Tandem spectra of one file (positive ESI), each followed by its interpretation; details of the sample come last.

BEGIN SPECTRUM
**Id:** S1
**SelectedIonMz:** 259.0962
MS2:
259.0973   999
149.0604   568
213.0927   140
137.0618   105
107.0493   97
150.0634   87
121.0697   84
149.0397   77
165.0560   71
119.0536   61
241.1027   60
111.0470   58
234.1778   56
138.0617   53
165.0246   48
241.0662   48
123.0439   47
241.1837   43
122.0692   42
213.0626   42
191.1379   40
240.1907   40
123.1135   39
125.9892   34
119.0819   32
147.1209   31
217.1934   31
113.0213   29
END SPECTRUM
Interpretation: Ion C15H15O4+, likely [M+H]+ of C15H14O4; structure open. RT = 4.7 min

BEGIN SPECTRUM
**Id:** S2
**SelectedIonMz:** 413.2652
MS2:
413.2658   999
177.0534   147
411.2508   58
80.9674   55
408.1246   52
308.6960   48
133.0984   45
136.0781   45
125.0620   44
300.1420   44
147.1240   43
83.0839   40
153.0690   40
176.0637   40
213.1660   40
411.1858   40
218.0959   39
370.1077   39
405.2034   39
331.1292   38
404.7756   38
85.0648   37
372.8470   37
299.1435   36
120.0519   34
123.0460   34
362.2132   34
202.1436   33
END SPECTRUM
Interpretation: Tentative composition C24H38NaO4+. This scan alone may not settle the call. RT = 4.7 min

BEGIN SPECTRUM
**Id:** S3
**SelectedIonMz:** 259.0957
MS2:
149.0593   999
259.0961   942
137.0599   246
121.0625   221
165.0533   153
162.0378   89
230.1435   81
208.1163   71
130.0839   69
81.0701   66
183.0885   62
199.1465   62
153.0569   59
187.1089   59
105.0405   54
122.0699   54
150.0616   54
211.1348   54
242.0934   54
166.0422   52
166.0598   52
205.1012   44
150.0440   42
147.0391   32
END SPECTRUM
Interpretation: Ion C15H15O4+, likely [M+H]+ of C15H14O4; structure open. This scan alone may not settle the call. Estimated probability 0.78. RT = 4.7 min.
Annotated peaks: 259.0961 = precursor; 165.0533 = C9H9O3+ (loss of C6H6O); 149.0593 = C9H9O2+ (loss of C6H6O2); 137.0599 = C8H9O2+ (loss of C7H6O2); 81.0701 = C6H9+ (loss of C9H6O4)
Possible structures for C15H14O4 [M+H]+ (probability): Demethylvestitol, Oc1ccc(C2COc3cc(O)ccc3C2)c(O)c1 (7%); 3'-Hydroxyequol, Oc1ccc2c(c1)OCC(c1ccc(O)c(O)c1)C2 (5%); none of these (88%)

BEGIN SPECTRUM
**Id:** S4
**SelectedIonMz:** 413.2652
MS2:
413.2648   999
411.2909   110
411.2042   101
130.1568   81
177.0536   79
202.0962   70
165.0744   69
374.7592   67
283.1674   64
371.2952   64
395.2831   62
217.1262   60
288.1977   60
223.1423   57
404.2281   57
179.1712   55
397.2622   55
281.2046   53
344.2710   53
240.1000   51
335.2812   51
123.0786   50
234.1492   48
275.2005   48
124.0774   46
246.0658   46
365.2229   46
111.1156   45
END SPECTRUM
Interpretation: Tentative composition C24H38NaO4+. This scan alone may not settle the call. RT = 4.7 min

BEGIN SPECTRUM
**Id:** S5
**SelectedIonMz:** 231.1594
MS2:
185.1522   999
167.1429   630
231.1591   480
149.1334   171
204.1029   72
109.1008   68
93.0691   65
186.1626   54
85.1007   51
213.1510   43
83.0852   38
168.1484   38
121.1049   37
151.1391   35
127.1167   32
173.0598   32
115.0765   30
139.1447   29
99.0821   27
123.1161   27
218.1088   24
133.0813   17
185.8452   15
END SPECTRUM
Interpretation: Ion C12H23O4+, likely [M+H]+ of C12H22O4; structure open. This scan alone may not settle the call. Estimated probability 0.76. RT = 4.7 min.
Annotated peaks: 231.1591 = precursor; 185.1522 = C11H21O2+ (loss of CH2O2); 167.1429 = C11H19O+ (loss of CH2O2 + H2O); 109.1008 = C8H13+ (loss of C4H10O4); 93.0691 = C7H9+ (loss of C5H14O4); 85.1007 = C6H13+ (loss of C6H10O4)

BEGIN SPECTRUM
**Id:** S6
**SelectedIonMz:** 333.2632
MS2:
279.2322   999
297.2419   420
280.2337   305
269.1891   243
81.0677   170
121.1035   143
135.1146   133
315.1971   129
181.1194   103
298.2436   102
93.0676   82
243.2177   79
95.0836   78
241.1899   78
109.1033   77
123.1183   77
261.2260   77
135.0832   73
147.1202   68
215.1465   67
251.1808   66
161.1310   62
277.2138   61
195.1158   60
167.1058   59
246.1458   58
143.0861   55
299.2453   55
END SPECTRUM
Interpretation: Ion C18H37O5+, likely [M+H]+ of C18H36O5; structure open. Class: Fatty Acyls. Estimated probability 0.72. RT = 4.7 min.
Annotated peaks: 297.2419 = C18H33O3+ (loss of 2 H2O); 279.2322 = C18H31O2+ (loss of 3 H2O); 167.1058 = C10H15O2+ (loss of C8H22O3); 143.0861 = C11H11+ (loss of C7H26O5)
Possible structures for C18H36O5 [M+H]+ (probability): 9,10,12-trihydroxyoctadecanoic acid, CCCCCCC(O)CC(O)C(O)CCCCCCCC(=O)O (4%); Isophloionolic acid, O=C(O)CCCCCCCC(O)C(O)CCCCCCCCO (4%); 9,10,13-trihydroxystearic acid, CCCCCC(O)CCC(O)C(O)CCCCCCCC(=O)O (3%); none of these (89%)

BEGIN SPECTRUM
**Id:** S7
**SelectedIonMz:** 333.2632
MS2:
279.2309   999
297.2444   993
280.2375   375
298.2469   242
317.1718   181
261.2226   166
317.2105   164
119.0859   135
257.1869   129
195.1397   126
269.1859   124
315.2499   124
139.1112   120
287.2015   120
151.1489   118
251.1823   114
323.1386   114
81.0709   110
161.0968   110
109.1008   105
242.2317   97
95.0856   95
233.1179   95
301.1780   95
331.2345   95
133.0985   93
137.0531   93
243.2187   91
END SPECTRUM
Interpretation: Ion C18H37O5+, likely [M+H]+ of C18H36O5; structure open. RT = 4.8 min

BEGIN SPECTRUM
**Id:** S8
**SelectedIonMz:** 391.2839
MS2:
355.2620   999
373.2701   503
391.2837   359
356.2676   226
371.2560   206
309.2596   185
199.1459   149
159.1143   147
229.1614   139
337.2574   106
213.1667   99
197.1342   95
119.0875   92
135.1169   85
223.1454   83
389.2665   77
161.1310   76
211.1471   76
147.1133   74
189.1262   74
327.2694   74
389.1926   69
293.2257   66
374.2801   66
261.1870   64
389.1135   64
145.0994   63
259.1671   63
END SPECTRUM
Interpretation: Composition C24H39O4+; not identified further. This scan alone may not settle the call. RT = 4.8 min

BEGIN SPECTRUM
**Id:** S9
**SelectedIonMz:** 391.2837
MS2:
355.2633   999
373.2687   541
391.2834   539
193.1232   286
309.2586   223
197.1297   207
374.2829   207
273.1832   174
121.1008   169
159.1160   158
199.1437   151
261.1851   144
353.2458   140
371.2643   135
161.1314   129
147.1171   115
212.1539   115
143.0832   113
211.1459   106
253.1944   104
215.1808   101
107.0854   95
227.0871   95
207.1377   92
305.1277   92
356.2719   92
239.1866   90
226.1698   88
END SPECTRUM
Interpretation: Composition C24H39O4+; not identified further. RT = 4.8 min

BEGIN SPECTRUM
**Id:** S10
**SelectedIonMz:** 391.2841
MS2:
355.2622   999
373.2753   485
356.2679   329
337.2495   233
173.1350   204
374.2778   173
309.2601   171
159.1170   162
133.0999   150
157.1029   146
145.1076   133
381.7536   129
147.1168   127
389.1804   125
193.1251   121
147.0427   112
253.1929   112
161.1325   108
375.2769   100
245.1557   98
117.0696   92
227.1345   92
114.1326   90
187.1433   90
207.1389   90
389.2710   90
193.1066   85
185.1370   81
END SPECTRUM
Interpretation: Composition C24H39O4+; not identified further. RT = 4.8 min

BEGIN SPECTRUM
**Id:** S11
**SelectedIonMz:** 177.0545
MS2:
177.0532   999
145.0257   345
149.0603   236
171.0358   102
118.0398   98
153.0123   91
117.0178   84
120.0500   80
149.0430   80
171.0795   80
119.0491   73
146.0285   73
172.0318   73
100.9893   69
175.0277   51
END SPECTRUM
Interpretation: Ion C10H9O3+, likely [M+H]+ of C10H8O3; structure open. RT = 4.8 min

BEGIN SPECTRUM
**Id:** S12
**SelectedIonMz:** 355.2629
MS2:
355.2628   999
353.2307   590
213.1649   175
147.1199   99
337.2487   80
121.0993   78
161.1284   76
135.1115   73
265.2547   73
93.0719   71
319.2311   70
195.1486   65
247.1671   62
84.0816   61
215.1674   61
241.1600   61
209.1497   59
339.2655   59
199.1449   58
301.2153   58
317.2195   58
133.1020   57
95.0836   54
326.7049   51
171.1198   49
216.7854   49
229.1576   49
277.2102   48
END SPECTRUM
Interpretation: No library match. Formula: undetermined. RT = 4.9 min

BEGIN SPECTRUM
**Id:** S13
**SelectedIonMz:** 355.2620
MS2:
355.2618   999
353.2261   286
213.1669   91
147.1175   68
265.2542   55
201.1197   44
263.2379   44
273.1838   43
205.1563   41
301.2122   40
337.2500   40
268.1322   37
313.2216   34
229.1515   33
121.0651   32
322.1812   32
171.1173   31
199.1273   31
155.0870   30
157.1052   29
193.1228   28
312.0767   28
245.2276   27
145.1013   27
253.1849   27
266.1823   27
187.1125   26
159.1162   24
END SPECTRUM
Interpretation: Tentative composition C24H35O2+. This scan alone may not settle the call. RT = 4.9 min

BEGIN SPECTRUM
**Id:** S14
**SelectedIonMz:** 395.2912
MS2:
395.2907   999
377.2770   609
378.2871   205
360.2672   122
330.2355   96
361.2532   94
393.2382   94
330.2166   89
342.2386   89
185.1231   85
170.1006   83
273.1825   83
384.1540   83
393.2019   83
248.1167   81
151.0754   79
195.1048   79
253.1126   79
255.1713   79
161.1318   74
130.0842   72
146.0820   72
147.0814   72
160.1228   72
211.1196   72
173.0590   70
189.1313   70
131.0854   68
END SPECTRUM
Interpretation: Tentative composition C22H39N2O4+. This scan alone may not settle the call. RT = 4.9 min

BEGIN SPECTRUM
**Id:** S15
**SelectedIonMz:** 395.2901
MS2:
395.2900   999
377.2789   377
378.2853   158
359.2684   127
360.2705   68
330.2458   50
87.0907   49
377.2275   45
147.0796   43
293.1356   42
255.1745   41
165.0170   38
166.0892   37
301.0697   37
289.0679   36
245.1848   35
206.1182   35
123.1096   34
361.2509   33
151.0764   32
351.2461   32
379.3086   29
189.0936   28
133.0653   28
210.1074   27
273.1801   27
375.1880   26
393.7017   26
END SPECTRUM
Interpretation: Tentative composition C22H39N2O4+. Estimated probability 0.89. RT = 4.9 min.
Annotated peaks: 395.2900 = precursor; 378.2853 = C22H38N2O3+•; 377.2789 = C22H37N2O3+ (loss of H2O); 359.2684 = C22H35N2O2+ (loss of 2 H2O); 273.1801 = C13H25N2O4+ (loss of C9H14); 245.1848 = C12H25N2O3+ (loss of C10H14O); 165.0170 = C8H5O4+; 147.0796 = C10H11O+; 133.0653 = C9H9O+; 87.0907 = C4H11N2+

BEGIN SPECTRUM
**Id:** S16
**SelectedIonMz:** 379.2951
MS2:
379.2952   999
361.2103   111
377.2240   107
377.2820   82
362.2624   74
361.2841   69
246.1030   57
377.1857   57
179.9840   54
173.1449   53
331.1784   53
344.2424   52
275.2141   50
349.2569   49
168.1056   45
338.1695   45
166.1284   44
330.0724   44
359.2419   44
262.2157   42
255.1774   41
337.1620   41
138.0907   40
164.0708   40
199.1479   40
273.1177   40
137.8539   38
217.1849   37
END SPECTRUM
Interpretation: Tentative composition C22H39N2O3+. This scan alone may not settle the call. RT = 4.9 min

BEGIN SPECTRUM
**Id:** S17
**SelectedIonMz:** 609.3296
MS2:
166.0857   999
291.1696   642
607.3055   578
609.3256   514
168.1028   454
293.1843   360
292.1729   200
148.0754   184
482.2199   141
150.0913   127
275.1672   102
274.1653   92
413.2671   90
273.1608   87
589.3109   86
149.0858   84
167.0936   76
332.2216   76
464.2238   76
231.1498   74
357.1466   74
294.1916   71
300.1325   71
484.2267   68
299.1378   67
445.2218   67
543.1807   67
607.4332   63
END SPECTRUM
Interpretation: Ion C33H45N4O7+, likely [M+H]+ of C33H44N4O7; structure open. Estimated probability 0.79. RT = 4.9 min.
Annotated peaks: 609.3256 = precursor; 482.2199 = C30H30N2O4+•; 413.2671 = C26H37O4+ (loss of C7H8N4O3); 357.1466 = C24H21O3+; 332.2216 = C20H30NO3+; 300.1325 = C16H18N3O3+; 299.1378 = C17H19N2O3+; 293.1843 = C16H25N2O3+; 291.1696 = C16H23N2O3+; 275.1672 = C20H21N+•; 166.0857 = C9H12NO2+; 150.0913 = C9H12NO+; 148.0754 = C9H10NO+

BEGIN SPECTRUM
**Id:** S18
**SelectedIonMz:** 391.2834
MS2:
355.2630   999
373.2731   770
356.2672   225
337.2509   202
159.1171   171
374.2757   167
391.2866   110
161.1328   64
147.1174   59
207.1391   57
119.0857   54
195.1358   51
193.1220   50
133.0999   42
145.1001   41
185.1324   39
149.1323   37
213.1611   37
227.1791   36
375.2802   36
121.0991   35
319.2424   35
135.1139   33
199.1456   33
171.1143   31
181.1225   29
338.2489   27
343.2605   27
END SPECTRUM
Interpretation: Likely cholic acid, CC(CCC(=O)O)C1CCC2C3C(O)CC4CC(O)CCC4(C)C3CC(O)C12C or a close isomer (C24H40O5, [M+H-H2O]+). Class: Steroids and steroid derivatives. Estimated probability 0.75. RT = 5.0 min.
Annotated peaks: 391.2866 = precursor; 373.2731 = C24H37O3+ (loss of H2O); 355.2630 = C24H35O2+ (loss of 2 H2O); 337.2509 = C24H33O+ (loss of 3 H2O); 193.1220 = C12H17O2+ (loss of C12H22O2); 161.1328 = C12H17+; 159.1171 = C12H15+; 147.1174 = C11H15+; 145.1001 = C11H13+; 133.0999 = C10H13+; 119.0857 = C9H11+
Possible structures (probability): cholic acid, CC(CCC(=O)O)C1CCC2C3C(O)CC4CC(O)CCC4(C)C3CC(O)C12C as [M+H-H2O]+ (36%); CC(CCC(=O)O)C1CCC2C3CCC4CC(O)CCC4(C)C34OC4CC12C as [M+H]+ (4%); 3beta-Hydroxy-11-oxo-5beta-cholan-24-oic Acid, CC(CCC(=O)O)C1CCC2C3CCC4CC(O)CCC4(C)C3C(=O)CC12C as [M+H]+ (4%); CC(CCC(=O)O)C1CCC2C3C(O)CC4CC(O)CCC4(C)C3C(O)CC12C as [M+H-H2O]+ (4%); 3alpha,12alpha,15alpha-Trihydroxy-5beta-cholan-24-oic Acid, CC(CCC(=O)O)C1CC(O)C2C3CCC4CC(O)CCC4(C)C3CC(O)C12C as [M+H-H2O]+ (4%); none of these (48%)

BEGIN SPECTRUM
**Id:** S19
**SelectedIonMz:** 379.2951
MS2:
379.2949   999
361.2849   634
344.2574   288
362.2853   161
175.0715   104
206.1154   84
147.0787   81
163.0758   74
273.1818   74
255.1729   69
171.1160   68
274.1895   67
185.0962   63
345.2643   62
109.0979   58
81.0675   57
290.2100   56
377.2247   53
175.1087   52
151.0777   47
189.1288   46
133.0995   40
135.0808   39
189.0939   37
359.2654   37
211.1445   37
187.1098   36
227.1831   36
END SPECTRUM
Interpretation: Tentative composition C22H39N2O3+. This scan alone may not settle the call. Estimated probability 0.87. RT = 5.0 min.
Annotated peaks: 379.2949 = precursor; 361.2849 = C22H37N2O2+ (loss of H2O); 344.2574 = C22H34NO2+ (loss of H2O + NH3); 290.2100 = C18H28NO2+ (loss of C4H11NO); 211.1445 = C11H19N2O2+ (loss of C11H20O); 185.0962 = C13H13O+ (loss of C9H26N2O2); 171.1160 = C13H15+; 163.0758 = C10H11O2+; 135.0808 = C9H11O+

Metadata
Source: Mus musculus
Acquired on: maXis
Preparation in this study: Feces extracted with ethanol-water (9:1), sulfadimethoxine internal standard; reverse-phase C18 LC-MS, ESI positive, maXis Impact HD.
Sample metadata: material: feces; health: TGFbRflox/flox; treatment: normal chow diet; extract: ethanol-water (9:1); antibiotics: none; strain: FVB; method: reverse phase C18, ESI positive, maXis Impact HD; time: 2-3 months
Title: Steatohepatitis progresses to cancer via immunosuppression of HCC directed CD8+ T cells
